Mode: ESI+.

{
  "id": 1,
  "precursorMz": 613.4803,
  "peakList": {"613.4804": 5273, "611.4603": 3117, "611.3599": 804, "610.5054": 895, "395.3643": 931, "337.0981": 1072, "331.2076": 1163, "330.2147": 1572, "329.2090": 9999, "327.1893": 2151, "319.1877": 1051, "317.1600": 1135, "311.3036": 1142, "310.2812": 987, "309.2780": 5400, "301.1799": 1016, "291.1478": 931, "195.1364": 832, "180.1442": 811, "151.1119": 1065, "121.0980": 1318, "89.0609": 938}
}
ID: Fragments with one fitting formula: 151.1119 C10H15O+. RT = 11.4 min

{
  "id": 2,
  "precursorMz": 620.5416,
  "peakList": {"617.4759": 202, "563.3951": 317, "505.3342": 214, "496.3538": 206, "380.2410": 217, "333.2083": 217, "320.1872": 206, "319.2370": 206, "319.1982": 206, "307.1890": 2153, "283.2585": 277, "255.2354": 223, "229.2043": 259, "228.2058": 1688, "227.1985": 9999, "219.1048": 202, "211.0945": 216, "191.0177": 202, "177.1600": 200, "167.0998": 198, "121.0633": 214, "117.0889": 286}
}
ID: Tentative composition C35H74NO7+. RT = 11.4 min

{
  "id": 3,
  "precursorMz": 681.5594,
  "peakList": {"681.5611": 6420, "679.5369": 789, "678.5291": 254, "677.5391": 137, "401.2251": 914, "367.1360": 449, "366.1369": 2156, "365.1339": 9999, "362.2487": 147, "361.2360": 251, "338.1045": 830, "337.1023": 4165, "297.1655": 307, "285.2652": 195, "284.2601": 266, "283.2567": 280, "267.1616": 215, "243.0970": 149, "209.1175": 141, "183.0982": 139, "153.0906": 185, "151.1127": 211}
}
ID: Reads as inorganic or metal-containing ion. This scan alone may not settle the call. RT = 11.4 min

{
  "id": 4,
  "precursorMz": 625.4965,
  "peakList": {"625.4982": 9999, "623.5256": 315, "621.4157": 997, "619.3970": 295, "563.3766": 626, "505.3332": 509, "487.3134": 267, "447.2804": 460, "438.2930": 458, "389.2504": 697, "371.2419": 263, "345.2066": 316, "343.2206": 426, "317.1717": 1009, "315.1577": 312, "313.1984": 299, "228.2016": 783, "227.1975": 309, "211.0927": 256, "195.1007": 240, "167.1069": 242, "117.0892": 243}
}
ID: Tentative composition C35H70NaO7+. This ion alone may not settle the call. RT = 11.4 min

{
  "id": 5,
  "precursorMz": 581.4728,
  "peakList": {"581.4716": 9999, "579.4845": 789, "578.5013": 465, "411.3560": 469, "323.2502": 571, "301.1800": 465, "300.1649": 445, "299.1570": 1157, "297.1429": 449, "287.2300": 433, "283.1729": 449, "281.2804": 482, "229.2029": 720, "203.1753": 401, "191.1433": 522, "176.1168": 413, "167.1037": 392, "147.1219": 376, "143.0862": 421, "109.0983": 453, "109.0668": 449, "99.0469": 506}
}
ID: Ion formula C33H66NaO6+; adduct and structure open. This ion alone may not settle the call. RT = 11.4 min

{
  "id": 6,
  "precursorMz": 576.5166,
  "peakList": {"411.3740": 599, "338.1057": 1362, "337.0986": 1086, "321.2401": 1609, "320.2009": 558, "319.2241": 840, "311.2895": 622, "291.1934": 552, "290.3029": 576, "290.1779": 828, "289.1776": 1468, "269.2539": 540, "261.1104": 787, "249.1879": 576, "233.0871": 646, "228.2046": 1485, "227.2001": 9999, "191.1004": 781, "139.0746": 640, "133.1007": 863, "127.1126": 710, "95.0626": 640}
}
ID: Likely formula C33H66O6 ([M+NH4]+, ion C33H70NO6+). This scan alone may not settle the call. RT = 11.4 min.
Chance of each structure for C33H66O6 [M+NH4]+: 2-[2-[2-(2-tridecoxyethoxy)ethoxy]ethoxy]ethyl dodecanoate, CCCCCCCCCCCCCOCCOCCOCCOCCOC(=O)CCCCCCCCCCC (0.44); none of these (0.56)

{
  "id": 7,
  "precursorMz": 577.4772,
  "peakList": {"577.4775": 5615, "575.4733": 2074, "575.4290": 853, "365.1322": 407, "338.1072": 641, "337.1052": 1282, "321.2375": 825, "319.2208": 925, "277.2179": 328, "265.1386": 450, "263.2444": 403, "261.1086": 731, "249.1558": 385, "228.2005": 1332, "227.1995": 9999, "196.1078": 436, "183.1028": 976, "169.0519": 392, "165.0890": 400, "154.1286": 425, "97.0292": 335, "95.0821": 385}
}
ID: Tentative composition C36H65O5+. This scan alone may not settle the call. RT = 11.4 min

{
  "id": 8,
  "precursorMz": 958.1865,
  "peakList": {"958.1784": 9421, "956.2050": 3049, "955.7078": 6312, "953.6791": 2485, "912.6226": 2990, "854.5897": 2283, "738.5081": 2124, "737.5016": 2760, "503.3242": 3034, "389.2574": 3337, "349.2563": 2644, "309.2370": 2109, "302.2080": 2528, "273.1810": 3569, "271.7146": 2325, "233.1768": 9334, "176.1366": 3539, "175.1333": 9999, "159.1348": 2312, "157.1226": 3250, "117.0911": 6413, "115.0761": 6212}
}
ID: Fragments with one fitting formula: 157.1226 C9H17O2+, 117.0911 C6H13O2+. RT = 11.4 min

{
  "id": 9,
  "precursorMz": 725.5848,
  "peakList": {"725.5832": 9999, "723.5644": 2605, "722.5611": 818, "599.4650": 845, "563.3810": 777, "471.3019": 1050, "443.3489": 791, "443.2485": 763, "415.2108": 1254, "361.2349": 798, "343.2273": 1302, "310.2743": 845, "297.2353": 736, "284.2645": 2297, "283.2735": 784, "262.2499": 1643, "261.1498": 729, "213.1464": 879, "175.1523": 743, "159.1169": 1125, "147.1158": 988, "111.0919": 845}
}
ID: Fragments with one fitting formula: 159.1169 C12H15+, 147.1158 C11H15+, 111.0919 C6H11N2+. RT = 11.4 min

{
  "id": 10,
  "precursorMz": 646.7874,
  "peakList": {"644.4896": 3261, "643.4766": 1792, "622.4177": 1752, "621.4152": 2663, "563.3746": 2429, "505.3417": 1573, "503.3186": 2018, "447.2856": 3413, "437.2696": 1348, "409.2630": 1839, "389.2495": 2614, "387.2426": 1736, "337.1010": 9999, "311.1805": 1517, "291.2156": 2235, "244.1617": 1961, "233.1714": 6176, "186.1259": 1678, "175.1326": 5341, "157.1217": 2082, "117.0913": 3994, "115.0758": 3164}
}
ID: Fragments with one fitting formula: 117.0913 C6H13O2+, 115.0758 C6H11O2+. RT = 11.4 min

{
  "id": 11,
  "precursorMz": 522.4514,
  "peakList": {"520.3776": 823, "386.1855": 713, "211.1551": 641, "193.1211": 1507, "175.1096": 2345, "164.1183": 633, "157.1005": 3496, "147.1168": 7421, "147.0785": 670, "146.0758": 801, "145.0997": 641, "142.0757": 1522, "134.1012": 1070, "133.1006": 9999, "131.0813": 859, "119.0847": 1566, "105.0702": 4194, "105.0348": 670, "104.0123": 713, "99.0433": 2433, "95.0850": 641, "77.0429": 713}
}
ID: Assigned ions: 147.1168 C11H15+, 133.1006 C10H13+, 105.0702 C8H9+. Likely formula C32H56O4 ([M+NH4]+, ion C32H60NO4+). RT = 11.5 min

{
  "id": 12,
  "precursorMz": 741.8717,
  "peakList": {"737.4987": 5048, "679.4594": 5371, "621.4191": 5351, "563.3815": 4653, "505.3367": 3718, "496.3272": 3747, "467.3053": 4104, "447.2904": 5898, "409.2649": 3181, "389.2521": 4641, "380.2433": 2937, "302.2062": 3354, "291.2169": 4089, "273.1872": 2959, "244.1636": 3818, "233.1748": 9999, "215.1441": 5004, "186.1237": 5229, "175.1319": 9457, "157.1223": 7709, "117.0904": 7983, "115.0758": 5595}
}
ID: Fragments with one fitting formula: 157.1223 C9H17O2+, 115.0758 C6H11O2+. RT = 11.5 min

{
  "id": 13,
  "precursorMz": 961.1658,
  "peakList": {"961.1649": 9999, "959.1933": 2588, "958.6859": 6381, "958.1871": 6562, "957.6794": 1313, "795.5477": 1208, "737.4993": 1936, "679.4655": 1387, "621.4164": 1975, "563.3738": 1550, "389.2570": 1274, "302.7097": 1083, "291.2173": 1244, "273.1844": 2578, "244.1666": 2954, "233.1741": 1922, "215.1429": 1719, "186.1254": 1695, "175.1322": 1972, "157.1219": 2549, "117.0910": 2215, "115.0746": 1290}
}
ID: Fragments with one fitting formula: 157.1219 C9H17O2+, 117.0910 C6H13O2+. RT = 11.5 min

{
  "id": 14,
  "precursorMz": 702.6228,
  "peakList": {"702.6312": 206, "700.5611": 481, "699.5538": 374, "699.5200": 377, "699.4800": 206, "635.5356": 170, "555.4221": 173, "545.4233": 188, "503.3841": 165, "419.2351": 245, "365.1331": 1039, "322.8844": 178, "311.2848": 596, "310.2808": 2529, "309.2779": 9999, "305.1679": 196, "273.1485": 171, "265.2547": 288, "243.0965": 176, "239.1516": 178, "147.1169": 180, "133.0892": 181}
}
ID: Tentative composition C41H84NO7+. RT = 11.5 min

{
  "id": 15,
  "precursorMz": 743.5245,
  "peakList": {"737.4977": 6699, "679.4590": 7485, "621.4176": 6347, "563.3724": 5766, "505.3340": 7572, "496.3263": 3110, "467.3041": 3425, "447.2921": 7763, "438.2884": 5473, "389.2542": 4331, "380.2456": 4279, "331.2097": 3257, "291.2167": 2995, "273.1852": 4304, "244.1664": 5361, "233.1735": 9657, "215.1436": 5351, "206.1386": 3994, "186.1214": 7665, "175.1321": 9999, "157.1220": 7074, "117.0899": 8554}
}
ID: Fragments with one fitting formula: 157.1220 C9H17O2+. RT = 11.6 min

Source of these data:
Species: Homo sapiens
MS platform: maXis
Study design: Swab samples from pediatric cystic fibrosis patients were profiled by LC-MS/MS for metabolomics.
Method: maXis LC-MS/MS
Clinical group: pediatric cystic fibrosis
Data set: Pediatric CF samples
Repository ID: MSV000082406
